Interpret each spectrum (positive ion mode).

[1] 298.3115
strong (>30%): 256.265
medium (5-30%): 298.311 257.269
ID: C19H40NO+; most likely C19H39NO as [M+H]+. No structure assigned. Confidence 0.88. RT = 666 s.
Annotated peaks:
256.265: C16H34NO+ loss of C3H6
298.311: C19H40NO+ precursor

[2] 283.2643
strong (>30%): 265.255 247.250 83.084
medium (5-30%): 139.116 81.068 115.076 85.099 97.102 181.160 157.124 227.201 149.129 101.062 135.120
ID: The ion is C18H35O2+. RT = 650 s

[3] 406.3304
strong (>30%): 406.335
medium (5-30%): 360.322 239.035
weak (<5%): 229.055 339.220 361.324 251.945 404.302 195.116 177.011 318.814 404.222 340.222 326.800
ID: Ion formula probably C25H44NO3+. A better scan would help confirm this. RT = 649 s

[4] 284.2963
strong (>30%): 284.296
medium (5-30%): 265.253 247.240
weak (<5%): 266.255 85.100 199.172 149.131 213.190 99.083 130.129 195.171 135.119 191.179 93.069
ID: Ion formula probably C18H38NO+. A better scan would help confirm this. RT = 649 s

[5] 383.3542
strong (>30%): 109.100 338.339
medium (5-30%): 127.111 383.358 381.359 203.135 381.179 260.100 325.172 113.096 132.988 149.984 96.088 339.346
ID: Ion formula probably C24H47O3+. Confidence 0.60. RT = 659 s.
Annotated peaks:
109.100: C8H13+
113.096: C7H13O+
127.111: C8H15O+

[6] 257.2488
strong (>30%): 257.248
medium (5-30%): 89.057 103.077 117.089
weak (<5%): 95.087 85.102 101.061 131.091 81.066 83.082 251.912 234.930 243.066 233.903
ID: The ion is C16H33O2+. RT = 640 s

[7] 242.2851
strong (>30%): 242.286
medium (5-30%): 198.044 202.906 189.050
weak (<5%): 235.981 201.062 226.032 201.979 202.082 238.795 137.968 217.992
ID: Ion formula probably C16H36N+. RT = 638 s

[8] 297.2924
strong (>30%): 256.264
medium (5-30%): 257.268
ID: Ion formula probably C18H37N2O+. Confidence 0.71. RT = 667 s.
Annotated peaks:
256.264: C16H34NO+ loss of C2H3N

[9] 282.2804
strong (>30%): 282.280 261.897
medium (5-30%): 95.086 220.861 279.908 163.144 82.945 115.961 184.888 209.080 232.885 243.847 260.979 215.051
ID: Ion formula probably C18H36NO+. A better scan would help confirm this. RT = 681 s

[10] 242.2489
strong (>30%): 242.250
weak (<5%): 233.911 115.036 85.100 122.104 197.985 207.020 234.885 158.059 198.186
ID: Ion formula probably C15H32NO+. A better scan would help confirm this. RT = 634 s

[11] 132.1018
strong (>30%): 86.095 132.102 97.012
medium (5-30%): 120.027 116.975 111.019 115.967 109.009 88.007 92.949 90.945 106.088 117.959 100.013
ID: The ion is C6H14NO2+. Some main peaks are unassigned, so the spectrum may be mixed. RT = 639 s

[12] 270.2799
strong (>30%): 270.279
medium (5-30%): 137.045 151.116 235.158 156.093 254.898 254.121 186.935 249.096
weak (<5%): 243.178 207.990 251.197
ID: Ion formula probably C17H36NO+. A better scan would help confirm this. RT = 674 s

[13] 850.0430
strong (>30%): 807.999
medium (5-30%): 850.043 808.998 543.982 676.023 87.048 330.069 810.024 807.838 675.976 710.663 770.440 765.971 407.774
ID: Losses from the precursor: C3H6 to 807.999. RT = 688 s

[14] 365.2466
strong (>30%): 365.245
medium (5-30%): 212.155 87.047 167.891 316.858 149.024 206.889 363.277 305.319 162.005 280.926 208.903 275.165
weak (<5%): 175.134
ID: The ion is C23H34NaO2+. This ion alone may not settle the call. RT = 671 s

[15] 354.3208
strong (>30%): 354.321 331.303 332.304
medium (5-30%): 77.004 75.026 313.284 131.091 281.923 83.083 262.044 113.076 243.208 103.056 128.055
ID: Unknown. RT = 674 s

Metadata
Organism or sample type: Mus musculus
Mass spectrometer: maXis
Run details: material: liver; treatment: saline, no Streptococcus
Project: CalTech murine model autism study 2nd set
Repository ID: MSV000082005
